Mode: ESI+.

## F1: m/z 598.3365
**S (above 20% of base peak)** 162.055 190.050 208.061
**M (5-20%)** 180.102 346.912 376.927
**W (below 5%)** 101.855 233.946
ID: Candidate ion formulas, none certain: C34H48NO8+ (score 0.59, explains 75%); C27H53NO11P+ (score 0.11, explains 75%). If C34H48NO8+: peaks explained: 208.061 C10H10NO4+, 190.050 C10H8NO3+, 180.102 C10H14NO2+, 162.055 C9H8NO2+. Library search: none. Elutes at 313 s.

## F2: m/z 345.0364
**S (above 20% of base peak)** 241.043 [C13H9N2OS+] 258.004 [C13H8NOS2+ (loss of C3H5NO2)] 299.029 345.037 [C16H13N2O3S2+ (precursor)]
**M (5-20%)** 58.995 [C2H3S+] 83.086 87.913 105.000 [C3H5O2S+] 121.101 136.038 180.904
**W (below 5%)** 57.070 80.016
ID: C16H13N2O3S2+; most likely C16H12N2O3S2 as [M+H]+. No structure assigned. Confidence 0.95. Elutes at 298 s.
Ranked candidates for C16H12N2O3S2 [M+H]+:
- O=C(O)C1CSC(C2=NC3=CC(C=c4cc(O)ccc4=C3)S2)=N1 (0.12)
- COc1ccc2c(ccc3nc(C4=NC(C(=O)O)CS4)sc32)c1 (in silico) (0.10)
- O=C(O)C1CSC(c2cc(O)c3c(c2)Sc2ccccc2N3)=N1 (in silico) (0.03)
- none of these (0.75)

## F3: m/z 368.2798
**S (above 20% of base peak)** 72.081 [C4H10N+] 308.258 [C19H34NO2+ (loss of C2H4O2)] 350.305 351.309 368.282 [C21H38NO4+ (precursor)]
**M (5-20%)** 55.055 [C4H7+] 81.070 [C6H9+] 93.070 [C7H9+] 95.086 [C7H11+] 97.101 [C7H13+] 107.086 [C8H11+] 135.117 [C10H15+] 276.232 [C18H30NO+ (loss of C3H8O3)] 291.231 [C19H31O2+ (loss of C2H7NO2)]
**W (below 5%)** 67.055 [C5H7+] 83.086 121.102 [C9H13+] 133.101 149.132 [C11H17+] 259.205 306.242 349.323
ID: Ion formula probably C21H38NO4+. Confidence 0.83. Elutes at 293 s.

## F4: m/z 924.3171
**S (above 20% of base peak)** 126.055 [C6H8NO2+] 138.055 [C7H8NO2+] 168.066 [C8H10NO3+] 186.076 [C8H12NO4+] 204.087 [C8H14NO5+]
**M (5-20%)** 109.028 [C6H5O2+] 127.039 [C6H7O3+] 145.049 [C6H9O4+]
**W (below 5%)** 50.978 65.004 85.028 91.039 [C3H7O3+] 98.026 169.049 228.924 242.929 281.963 636.551 759.344 769.624
ID: Ion formula probably C35H58NO27+. Confidence 0.59. Elutes at 308 s.

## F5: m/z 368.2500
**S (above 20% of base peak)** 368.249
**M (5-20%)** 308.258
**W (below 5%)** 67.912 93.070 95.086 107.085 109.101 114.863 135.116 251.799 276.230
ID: By mass alone: 109.101 C8H13+, 95.086 C7H11+, 93.070 C7H9+. Formula: undetermined. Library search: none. Elutes at 296 s.

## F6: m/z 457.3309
**S (above 20% of base peak)** 95.086 [C7H11+] 149.096 [C10H13O+]
**M (5-20%)** 81.070 [C6H9+] 107.086 [C8H11+] 109.101 [C8H13+] 119.086 [C9H11+] 121.101 [C9H13+] 135.117 [C10H15+] 145.101 [C11H13+] 147.116 [C11H15+] 149.132 [C11H17+] 157.101 [C12H13+] 159.118 [C12H15+] 163.148 [C12H19+] 187.148 [C14H19+] 265.873 457.332 [C29H45O4+ (precursor)]
**W (below 5%)** 67.910 87.919
ID: Ion formula C29H45O4+; adduct and structure open. A better scan would help confirm this. Confidence 0.97. Elutes at 290 s.

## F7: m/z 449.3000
**S (above 20% of base peak)** 81.070 [C6H9+] 95.086 [C7H11+] 107.086 [C8H11+] 119.085 [C9H11+] 133.101 [C10H13+] 145.101 [C11H13+] 147.117 [C11H15+] 157.101 [C12H13+] 159.117 [C12H15+] 161.133 [C12H17+] 171.117 [C13H15+] 173.133 [C13H17+] 185.133 [C14H17+] 187.148 [C14H19+] 199.149 [C15H19+] 201.164 [C15H21+] 449.303 [C28H42NaO3+ (precursor)]
**M (5-20%)** 105.070 [C8H9+] 121.101 [C9H13+] 197.132 [C15H17+] 203.143 [C14H19O+] 431.293 [C28H40NaO2+ (loss of H2O)]
ID: Ion formula probably C28H42NaO3+. This ion alone may not settle the call. Confidence 0.71. Elutes at 303 s.

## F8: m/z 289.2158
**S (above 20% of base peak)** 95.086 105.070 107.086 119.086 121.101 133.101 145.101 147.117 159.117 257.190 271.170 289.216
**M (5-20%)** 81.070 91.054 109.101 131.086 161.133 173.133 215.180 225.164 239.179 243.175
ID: Losses from the precursor: CH4O to 257.190, C2H6O to 243.175. By mass alone: 173.133 C13H17+, 161.133 C12H17+, 159.117 C12H15+, 147.117 C11H15+, 145.101 C11H13+, 133.101 C10H13+, 131.086 C10H11+, 121.101 C9H13+, 119.086 C9H11+, 109.101 C8H13+, 107.086 C8H11+, 105.070 C8H9+, 95.086 C7H11+, 91.054 C7H7+, 81.070 C6H9+. Formula: undetermined. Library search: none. Elutes at 295 s.

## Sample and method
Organism or sample type: Mus musculus
MS platform: Q Exactive
Sample metadata: latitude and longitude as deposited: 40.10 N, 107.25 W; setting: chronic disruption of rhythms; method: C18 reverse phase, positive mode, Q Exactive; social defeat: SD; treatment: heat-killed Mycobacterium vaccae immunization (vs vehicle); material: feces; strain: C57BL/6N; time: day 62
Data set: ONR Primary - Stool
